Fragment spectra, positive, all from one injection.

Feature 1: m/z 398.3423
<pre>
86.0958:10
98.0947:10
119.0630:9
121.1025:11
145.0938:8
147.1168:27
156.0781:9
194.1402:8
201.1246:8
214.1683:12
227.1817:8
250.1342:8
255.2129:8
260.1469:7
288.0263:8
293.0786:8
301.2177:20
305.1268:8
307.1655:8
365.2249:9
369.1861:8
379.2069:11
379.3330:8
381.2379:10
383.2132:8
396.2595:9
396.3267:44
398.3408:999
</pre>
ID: Best ion formula, uncertain: C27H44NO+. It comes off at 3.3 min.

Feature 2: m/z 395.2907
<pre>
81.0667:90
87.0915:214 "C4H11N2+"
95.0490:118 "C6H7O+"
105.0645:71 "C3H9N2O2+"
107.0853:77 "C8H11+"
117.0709:84
121.0822:81
128.0604:120
129.0684:75 "C10H9+"
147.0815:144
150.0996:96
157.1037:96
166.0831:84
211.1382:75
245.1911:99
247.2059:75 "C17H27O+"
253.1059:66
307.1775:71
315.2397:73
330.2415:219 "C21H32NO2+ (CH7NO2 lost)"
359.2690:345 "C22H35N2O2+ (2 H2O lost)"
360.2649:109
371.2812:88
377.2778:999 "C22H37N2O3+ (H2O lost)"
378.2822:126
393.1882:73
393.2328:144
395.2894:401 "C22H39N2O4+ precursor"
</pre>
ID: Best ion formula, uncertain: C22H39N2O4+. Confidence 0.80. It comes off at 3.2 min.

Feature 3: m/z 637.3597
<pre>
120.0804:116 "C8H10N+"
132.0803:51 "C9H10N+"
162.0900:98 "C10H12NO+"
163.0905:76
164.1057:117 "C10H14NO+"
180.1008:338 "C10H14NO2+"
206.1167:364 "C12H16NO2+"
212.1300:55
214.1176:40 "C9H16N3O3+"
222.1120:999 "C12H16NO3+"
223.1173:177
224.1287:46 "C12H18NO3+"
269.1252:74
283.1451:42
285.1609:76
299.1725:43
301.1530:97 "C17H21N2O3+"
343.1660:159
344.1712:478
345.1660:64 "C15H25N2O7+"
346.1861:55 "C16H28NO7+"
347.1960:819 "C19H27N2O4+"
348.1913:97 "C18H26N3O4+"
349.2050:119 "C14H29N4O6+"
498.2301:44
509.2455:43
634.3320:78
</pre>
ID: Best ion formula, uncertain: C35H49N4O7+. This scan alone may not settle the call. Confidence 0.71. It comes off at 3.3 min.

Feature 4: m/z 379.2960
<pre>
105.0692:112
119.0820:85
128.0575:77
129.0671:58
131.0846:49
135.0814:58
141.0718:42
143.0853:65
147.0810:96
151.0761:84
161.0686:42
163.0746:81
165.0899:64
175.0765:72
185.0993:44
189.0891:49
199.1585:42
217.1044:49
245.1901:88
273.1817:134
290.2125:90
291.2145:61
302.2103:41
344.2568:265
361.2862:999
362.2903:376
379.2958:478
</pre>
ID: Likely formula C22H38N2O3 ([M+H]+, ion C22H39N2O3+). It comes off at 3.2 min.

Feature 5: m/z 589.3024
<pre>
197.1083:25
211.1208:52 "C11H17NO3+•"
256.1176:32 "C12H18NO5+"
299.1386:229 "C17H19N2O3+"
300.1436:42
301.1526:44 "C17H21N2O3+"
316.1471:33
318.1590:65 "C20H20N3O+"
319.1658:31 "C17H23N2O4+"
330.1572:32 "C21H20N3O+"
331.1659:42 "C18H23N2O4+"
332.1722:60 "C18H24N2O4+•"
333.1837:189 "C23H25O2+"
334.1890:57
346.1919:330
347.1959:82
348.2042:100 "C22H26N3O+"
349.2104:27
392.1962:36 "C23H26N3O3+"
404.1966:27 "C24H26N3O3+"
405.2035:50 "C26H29O4+"
406.2115:104 "C24H28N3O3+"
407.2158:39
464.2184:376
465.2248:369 "C28H33O6+"
466.2329:452 "C26H32N3O5+"
467.2355:103
589.3031:999 "C33H41N4O6+ precursor"
</pre>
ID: Likely formula C33H40N4O6 ([M+H]+, ion C33H41N4O6+). Class: Tetrapyrroles and derivatives. Confidence 0.83. It comes off at 3.1 min.
Possible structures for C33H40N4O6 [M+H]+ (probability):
  CC=C1C(=CC2=NC(=Cc3[nH]c(CC4NC(=O)C(CC)=C4C)c(C)c3CCC(=O)O)C(CCC(=O)O)=C2C)NC(=O)C1C (in silico): 13%
  something else: 87%

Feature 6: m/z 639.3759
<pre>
120.0810:71 "C8H10N+"
122.0952:44 "C8H12N+"
126.0902:45 "C7H12NO+"
132.0817:66
162.0911:157 "C10H12NO+"
164.1074:277 "C10H14NO+"
166.0844:97
180.1019:486 "C10H14NO2+"
206.1171:575 "C12H16NO2+"
207.1205:47
211.1227:65 "C14H15N2+"
222.1128:999 "C12H16NO3+"
223.1152:124
224.1279:203 "C12H18NO3+"
345.1790:163 "C19H25N2O4+"
347.1959:366 "C19H27N2O4+"
348.1958:70 "C23H26NO2+"
349.2119:455 "C19H29N2O4+"
350.2165:66
</pre>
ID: Best ion formula, uncertain: C35H51N4O7+. Confidence 0.59. It comes off at 3.2 min.

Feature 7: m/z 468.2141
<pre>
138.0914:83 "C8H12NO+"
169.0849:73 "C9H13O3+"
180.0969:72 "C5H14N3O4+"
181.0906:67
183.0898:67
199.0866:122 "C12H11N2O+"
199.1216:72 "C13H15N2+"
211.0858:64 "C13H11N2O+"
213.0991:101 "C10H15NO4+•"
214.1073:72 "C10H16NO4+"
227.1149:91 "C11H17NO4+•"
271.1040:75 "C12H17NO6+•"
291.1330:61 "C15H19N2O4+"
299.1494:66 "C15H23O6+"
320.1378:74 "C19H18N3O2+"
330.1416:61 "C17H20N3O4+"
331.1317:80 "C22H19O3+"
334.1605:80
335.1611:150
343.1284:115 "C18H19N2O5+"
348.1721:89 "C23H24O3+•"
363.1738:63
391.1663:69 "C23H23N2O4+ (C2H7NO2 lost)"
408.1857:207
409.1906:84
409.2234:59
466.2464:80
468.2127:999 "C25H30N3O6+ precursor"
</pre>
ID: Best ion formula, uncertain: C25H30N3O6+. This scan alone may not settle the call. Confidence 0.75. It comes off at 3.1 min.

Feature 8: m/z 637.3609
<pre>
120.0801:94 "C8H10N+"
138.0913:70 "C8H12NO+"
162.0894:111 "C8H10N4+•"
163.0892:46
180.1015:464 "C10H14NO2+"
181.1051:68
197.1056:43 "C13H13N2+"
206.1162:251 "C12H16NO2+"
208.1028:43
209.1063:52 "C14H13N2+"
211.1235:122 "C14H15N2+"
222.0748:41 "C11H12NO4+"
222.1127:999 "C12H16NO3+"
223.1151:240
224.1309:54
225.1371:44 "C15H17N2+"
271.1426:67 "C16H19N2O2+"
285.1577:63 "C17H21N2O2+"
343.1667:249
344.1727:453 "C22H22N3O+"
345.1834:72 "C24H25O2+"
347.1971:776
348.2034:139
468.2435:53
469.2498:42
510.2576:50 "C28H36N3O6+"
</pre>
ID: Best ion formula, uncertain: C35H49N4O7+. This scan alone may not settle the call. Confidence 0.77. It comes off at 3.2 min.

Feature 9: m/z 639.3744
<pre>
124.0733:41
132.0788:77
146.0977:49
162.0897:106 "C8H10N4+•"
164.0735:43
164.1073:134 "C10H14NO+"
179.0942:42
180.1015:409 "C10H14NO2+"
206.1172:405 "C12H16NO2+"
207.1229:49
211.1179:46
222.1126:999 "C12H16NO3+"
223.1090:122 "C14H13N3+•"
224.1273:167 "C12H18NO3+"
225.1360:43
285.1595:78 "C17H21N2O2+"
301.1595:80 "C22H21O+"
343.1658:77 "C19H23N2O4+"
344.1720:167 "C19H24N2O4+•"
345.1778:73
347.1956:618 "C19H27N2O4+"
348.1965:114
349.2101:245 "C19H29N2O4+"
350.2098:53 "C23H28NO2+"
468.2375:41 "C27H34NO6+"
</pre>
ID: Best ion formula, uncertain: C35H51N4O7+. Confidence 0.59. It comes off at 3.3 min.

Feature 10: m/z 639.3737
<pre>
121.0868:66
162.0916:104 "C10H12NO+"
164.1068:113 "C10H14NO+"
166.0882:45
180.1032:363
181.1046:43
206.1166:435 "C12H16NO2+"
207.1218:89
208.1043:42
210.1139:51
222.1117:999 "C12H16NO3+"
223.1165:210
224.1279:138 "C12H18NO3+"
343.1609:67 "C14H23N4O6+"
344.1721:113 "C19H24N2O4+•"
347.1953:650 "C19H27N2O4+"
348.2021:123 "C16H30NO7+"
349.2106:277 "C19H29N2O4+"
350.2133:58
</pre>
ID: Best ion formula, uncertain: C35H51N4O7+. Confidence 0.59. It comes off at 3.3 min.

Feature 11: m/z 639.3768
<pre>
120.0794:69 "C8H10N+"
132.0781:52
146.0945:42
162.0906:142 "C10H12NO+"
164.1064:323 "C10H14NO+"
166.0834:119
180.1015:413 "C10H14NO2+"
206.1180:611 "C12H16NO2+"
207.1203:75
222.1125:999 "C12H16NO3+"
223.1175:79
224.1261:208
225.1339:68
285.1593:52 "C17H21N2O2+"
345.1852:222 "C24H25O2+"
346.1700:42
347.1980:559
348.1993:106
349.2127:404
350.2147:96
373.1768:53
470.2632:88 "C26H36N3O5+"
</pre>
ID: Best ion formula, uncertain: C35H51N4O7+. Confidence 0.59. It comes off at 3.2 min.

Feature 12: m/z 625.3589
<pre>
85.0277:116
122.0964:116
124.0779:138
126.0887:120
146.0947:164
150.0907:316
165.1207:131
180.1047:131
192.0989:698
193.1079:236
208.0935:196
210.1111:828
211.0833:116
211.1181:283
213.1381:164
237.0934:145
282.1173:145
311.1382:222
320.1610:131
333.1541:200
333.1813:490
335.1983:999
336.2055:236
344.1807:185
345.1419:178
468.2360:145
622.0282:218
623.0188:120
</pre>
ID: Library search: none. Formula: undetermined. By mass alone: 122.0964 C8H12N+, 85.0277 C4H5O2+. It comes off at 3.3 min.

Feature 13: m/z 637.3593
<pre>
144.0791:41
162.0914:98 "C10H12NO+"
164.1081:151
166.0833:76
180.1011:342 "C10H14NO2+"
206.1167:339 "C12H16NO2+"
207.1236:42 "C10H15N4O+"
212.1274:46 "C11H18NO3+"
222.1125:999 "C12H16NO3+"
223.1156:171
224.1272:120 "C12H18NO3+"
225.1394:54
285.1573:51 "C17H21N2O2+"
343.1609:59 "C14H23N4O6+"
344.1658:82
345.1746:82 "C14H25N4O6+"
346.1816:65
347.1959:753 "C19H27N2O4+"
348.1987:192
349.2108:120 "C19H29N2O4+"
350.2192:45
373.1765:63
468.2484:41 "C26H34N3O5+"
510.2581:61 "C28H36N3O6+"
635.3487:42
</pre>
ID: Best ion formula, uncertain: C35H49N4O7+. This scan alone may not settle the call. Confidence 0.80. It comes off at 3.2 min.

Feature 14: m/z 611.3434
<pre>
150.0917:239 "C9H12NO+"
166.0884:85
168.1016:210 "C9H14NO2+"
178.0833:66
180.1006:385 "C10H14NO2+"
185.1102:93
211.1229:79 "C14H15N2+"
259.1434:149 "C15H19N2O2+"
269.1290:72 "C16H17N2O2+"
273.1552:122 "C11H21N4O4+"
275.1752:106 "C16H23N2O2+"
285.1543:79 "C12H21N4O4+"
291.1678:68 "C16H23N2O3+"
293.1856:306 "C16H25N2O3+"
301.1539:999 "C17H21N2O3+"
302.1592:196
303.1650:158 "C12H23N4O5+"
305.1477:166 "C16H21N2O4+"
331.1673:66 "C23H23O2+"
343.1658:78 "C19H23N2O4+"
357.1398:103 "C14H21N4O7+"
359.1674:91
414.2981:89 "C26H40NO3+"
484.2477:113 "C31H34NO4+"
591.3105:126
608.3158:131
609.3337:110
611.3430:70 "C33H47N4O7+ precursor"
</pre>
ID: Likely formula C33H46N4O7 ([M+H]+, ion C33H47N4O7+). Class: Tetrapyrroles and derivatives. This scan alone may not settle the call. Confidence 0.79. It comes off at 3.2 min.

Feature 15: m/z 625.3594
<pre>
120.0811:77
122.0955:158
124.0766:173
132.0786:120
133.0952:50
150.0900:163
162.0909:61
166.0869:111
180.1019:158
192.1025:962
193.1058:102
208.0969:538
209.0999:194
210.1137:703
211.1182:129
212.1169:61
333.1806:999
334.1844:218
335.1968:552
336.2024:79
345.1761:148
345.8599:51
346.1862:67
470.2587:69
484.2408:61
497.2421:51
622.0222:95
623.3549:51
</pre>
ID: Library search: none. Formula: undetermined. By mass alone: 122.0955 C8H12N+, 120.0811 C8H10N+. It comes off at 3.2 min.

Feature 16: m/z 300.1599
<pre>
84.0804:161 "C5H10N+"
86.0956:156 "C5H12N+"
103.0546:61 "C8H7+"
105.0765:53
112.0762:575 "C6H10NO+"
115.0534:519 "C9H7+"
123.0468:59
131.0492:155 "C9H7O+"
138.0894:82
140.0626:66
141.0690:841 "C11H9+"
142.0750:81
152.1117:84
157.0716:72
164.1111:148
169.0651:668 "C12H9O+"
170.0691:178
171.0593:81
179.1230:71
187.0764:97
188.0784:58
197.0589:199 "C13H9O2+"
214.1128:61
215.0696:731 "C13H11O3+ (C5H11N lost)"
216.0781:77
243.1492:430
273.1289:76
300.1581:999 "C18H22NO3+ precursor"
</pre>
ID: Tentatively O=C(C=CC=CC=Cc1ccc(O)c(O)c1)N1CCCCC1 (C18H21NO3, [M+H]+). Confidence 0.64. It comes off at 3.2 min.
Possible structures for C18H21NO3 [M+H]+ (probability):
  O=C(C=CC=CC=Cc1ccc(O)c(O)c1)N1CCCCC1: 64%
  something else: 36%

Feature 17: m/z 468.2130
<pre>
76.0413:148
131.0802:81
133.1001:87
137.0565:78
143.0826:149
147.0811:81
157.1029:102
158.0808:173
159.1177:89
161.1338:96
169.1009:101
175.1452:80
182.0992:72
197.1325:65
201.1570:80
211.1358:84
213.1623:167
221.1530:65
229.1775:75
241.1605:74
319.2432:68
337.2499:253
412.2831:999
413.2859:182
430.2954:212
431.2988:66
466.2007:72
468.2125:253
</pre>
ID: Best ion formula, uncertain: C25H30N3O6+. This scan alone may not settle the call. Much of the strong signal is not assigned to this ion. It comes off at 3.1 min.

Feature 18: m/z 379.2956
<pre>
81.0696:45 "C6H9+"
133.0640:54 "C9H9O+"
143.0838:71
147.0785:65
149.0900:42
157.1002:71 "C12H13+"
161.0966:40
163.0720:64
175.0738:63 "C11H11O2+"
185.0978:81
245.1885:58 "C17H25O+"
255.1742:43
344.2585:131 "C22H34NO2+ (H2O + NH3 lost)"
345.2640:46
361.2854:999 "C22H37N2O2+ (H2O lost)"
362.2884:272
363.3057:47
379.2963:195 "C22H39N2O3+ precursor"
</pre>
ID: Likely formula C22H38N2O3 ([M+H]+, ion C22H39N2O3+). Confidence 0.77. It comes off at 3.2 min.

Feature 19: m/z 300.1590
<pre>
79.0486:87
86.0987:131
95.0854:67 "C7H11+"
103.0545:211 "C8H7+"
112.0750:379 "C6H10NO+"
115.0534:276 "C9H7+"
121.0838:73
123.0428:156 "C7H7O2+"
131.0523:106
138.0895:158
141.0685:459 "C11H9+"
150.0899:78 "C9H12NO+"
152.1052:96
165.1083:92
169.0637:999 "C12H9O+"
173.0637:85
185.1012:71
187.0801:92
187.1372:76
197.0698:147
202.1584:78 "C14H20N+ (C4H2O3 lost)"
215.0694:507 "C13H11O3+ (C5H11N lost)"
215.1148:71
215.1578:115
216.0719:119
227.1371:78
243.1495:165
300.1627:308
</pre>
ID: Likely formula C18H21NO3 ([M+H]+, ion C18H22NO3+). Confidence 0.81. It comes off at 3.2 min.

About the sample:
Sample origin: Homo sapiens
MS platform: maXis
Run details: clinical group: healthy; material: feces; extract: methanol-water (1:1); method: reverse phase C18, ESI positive, maXis II
Title: twin study
Tags: fecal, NAFLD, twins
